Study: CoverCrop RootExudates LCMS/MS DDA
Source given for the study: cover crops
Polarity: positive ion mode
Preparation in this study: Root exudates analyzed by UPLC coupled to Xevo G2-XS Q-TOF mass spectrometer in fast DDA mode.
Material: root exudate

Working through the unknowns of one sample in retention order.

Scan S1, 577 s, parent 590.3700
m/z 87.0437, int 172, assignment C4H7O2+; m/z 103.0402, int 1000, assignment C4H7O3+; m/z 131.0666, int 125; m/z 131.0748, int 285; m/z 133.0855, int 129; m/z 147.0714, int 161; m/z 147.0840, int 140; m/z 165.0947, int 195; m/z 175.0966, int 338, assignment C8H15O4+; m/z 191.0923, int 240, assignment C8H15O5+;
m/z 209.1148, int 126; m/z 219.1279, int 107; m/z 233.1857, int 189; m/z 233.1972, int 202; m/z 235.1162, int 251, assignment C10H19O6+; m/z 235.1272, int 122; m/z 259.2126, int 138; m/z 277.2153, int 558, assignment C18H29O2+; m/z 278.2316, int 171, assignment C14H32NO4+; m/z 279.1472, int 131;
m/z 329.1913, int 265; m/z 461.2412, int 271
Call: Tentative composition C33H52NO8+. (p = 0.60)

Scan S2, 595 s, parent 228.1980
m/z 57.0731, int 120; m/z 72.0414, int 100; m/z 72.0492, int 86; m/z 87.0689, int 53; m/z 95.0496, int 57, assignment C6H7O+; m/z 95.0821, int 112; m/z 100.0775, int 128; m/z 100.9553, int 52; m/z 102.0925, int 343, assignment C5H12NO+; m/z 102.1026, int 118;
m/z 102.9768, int 42; m/z 103.0979, int 43; m/z 104.0593, int 53; m/z 114.0921, int 186, assignment C6H12NO+; m/z 116.1069, int 1000, assignment C6H14NO+; m/z 116.1169, int 218; m/z 130.1239, int 412, assignment C7H16NO+; m/z 144.1378, int 64, assignment C8H18NO+; m/z 145.1081, int 62; m/z 155.0615, int 42;
m/z 212.0590, int 60
Call: Tentative composition C13H26NO2+. A better scan would help confirm this. (p = 0.65)

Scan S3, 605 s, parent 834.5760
m/z 133.0873, int 134, assignment C6H13O3+; m/z 175.1082, int 44; m/z 177.1113, int 59, assignment C8H17O4+; m/z 177.1199, int 97; m/z 227.1989, int 1000, assignment C14H27O2+; m/z 227.2117, int 217; m/z 228.2059, int 131; m/z 359.2860, int 53; m/z 637.2974, int 42; m/z 817.5588, int 179, assignment C40H81O16+;
m/z 818.5611, int 61; m/z 834.5811, int 652, assignment C40H84NO16+ precursor
Call: [M+NH4]+ of C40H80O16; a weak lead is CCCCCCCCCCCC(=O)OCCOCCOCCOCCOCCOCCOCCOCCOCCOCCOCCOCCOCCOCCO or something close to it. Likely class: Fatty Acyls. A better scan would help confirm this. (p = 0.69).
Ranked candidates for C40H80O16 [M+NH4]+: CCCCCCCCCCCC(=O)OCCOCCOCCOCCOCCOCCOCCOCCOCCOCCOCCOCCOCCOCCO: 0.69; not listed: 0.31

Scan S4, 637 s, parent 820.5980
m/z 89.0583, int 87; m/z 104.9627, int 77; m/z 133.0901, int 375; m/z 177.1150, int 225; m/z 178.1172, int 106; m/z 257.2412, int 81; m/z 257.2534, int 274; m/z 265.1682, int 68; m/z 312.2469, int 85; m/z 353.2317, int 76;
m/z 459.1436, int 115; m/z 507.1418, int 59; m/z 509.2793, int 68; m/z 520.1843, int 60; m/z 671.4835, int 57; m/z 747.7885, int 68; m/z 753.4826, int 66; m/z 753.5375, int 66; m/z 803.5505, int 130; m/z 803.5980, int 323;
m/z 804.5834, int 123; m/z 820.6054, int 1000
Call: Tentative composition C40H86NO15+. A better scan would help confirm this.

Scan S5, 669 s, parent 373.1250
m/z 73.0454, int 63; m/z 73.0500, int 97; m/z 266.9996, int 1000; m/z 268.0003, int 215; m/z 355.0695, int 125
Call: Likely siloxane background ion. (p = 0.95)

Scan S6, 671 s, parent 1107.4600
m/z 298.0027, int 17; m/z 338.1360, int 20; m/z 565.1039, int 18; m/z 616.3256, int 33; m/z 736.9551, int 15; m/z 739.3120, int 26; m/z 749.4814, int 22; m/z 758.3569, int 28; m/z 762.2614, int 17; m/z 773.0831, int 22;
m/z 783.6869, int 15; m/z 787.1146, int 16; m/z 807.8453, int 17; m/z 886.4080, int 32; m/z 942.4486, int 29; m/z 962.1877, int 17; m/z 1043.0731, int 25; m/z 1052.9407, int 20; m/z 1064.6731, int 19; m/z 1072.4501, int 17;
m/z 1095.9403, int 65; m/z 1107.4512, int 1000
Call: Tentative composition C52H76NaO24+. (p = 0.79)

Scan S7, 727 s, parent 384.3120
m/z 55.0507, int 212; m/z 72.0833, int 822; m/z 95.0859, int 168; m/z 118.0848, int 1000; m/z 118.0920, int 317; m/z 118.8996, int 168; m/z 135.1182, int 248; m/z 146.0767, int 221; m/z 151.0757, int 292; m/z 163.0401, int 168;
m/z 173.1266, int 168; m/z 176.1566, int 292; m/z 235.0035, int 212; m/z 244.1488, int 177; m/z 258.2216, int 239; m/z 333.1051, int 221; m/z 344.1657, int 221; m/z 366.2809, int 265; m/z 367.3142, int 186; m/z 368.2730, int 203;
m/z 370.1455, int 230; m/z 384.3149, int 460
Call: Tentative composition C22H42NO4+. Much of the strong signal is not assigned to this ion.

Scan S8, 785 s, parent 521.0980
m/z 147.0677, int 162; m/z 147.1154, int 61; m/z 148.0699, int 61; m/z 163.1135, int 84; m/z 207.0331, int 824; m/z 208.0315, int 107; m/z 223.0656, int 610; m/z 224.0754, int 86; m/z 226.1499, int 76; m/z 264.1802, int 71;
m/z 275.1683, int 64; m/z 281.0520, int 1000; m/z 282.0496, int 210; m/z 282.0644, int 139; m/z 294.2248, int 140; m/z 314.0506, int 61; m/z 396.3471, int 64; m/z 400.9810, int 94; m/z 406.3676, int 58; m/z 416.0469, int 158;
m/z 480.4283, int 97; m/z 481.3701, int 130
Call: Likely siloxane background ion. (p = 0.95)

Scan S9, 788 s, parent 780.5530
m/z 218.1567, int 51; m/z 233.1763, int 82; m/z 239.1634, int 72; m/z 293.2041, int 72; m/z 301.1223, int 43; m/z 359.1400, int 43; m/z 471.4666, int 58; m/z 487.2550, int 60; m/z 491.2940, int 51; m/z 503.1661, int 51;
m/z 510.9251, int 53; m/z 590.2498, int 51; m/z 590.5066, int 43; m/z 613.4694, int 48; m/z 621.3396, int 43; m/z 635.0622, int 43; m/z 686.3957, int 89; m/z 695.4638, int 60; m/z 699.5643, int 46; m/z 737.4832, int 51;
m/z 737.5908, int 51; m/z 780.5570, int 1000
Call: Tentative composition C42H80NNaO8P+. This ion alone may not settle the call.

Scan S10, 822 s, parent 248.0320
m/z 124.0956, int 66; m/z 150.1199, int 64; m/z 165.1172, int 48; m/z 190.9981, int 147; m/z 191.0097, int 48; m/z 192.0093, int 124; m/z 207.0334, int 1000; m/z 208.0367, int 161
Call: Likely siloxane background ion. (p = 0.95)
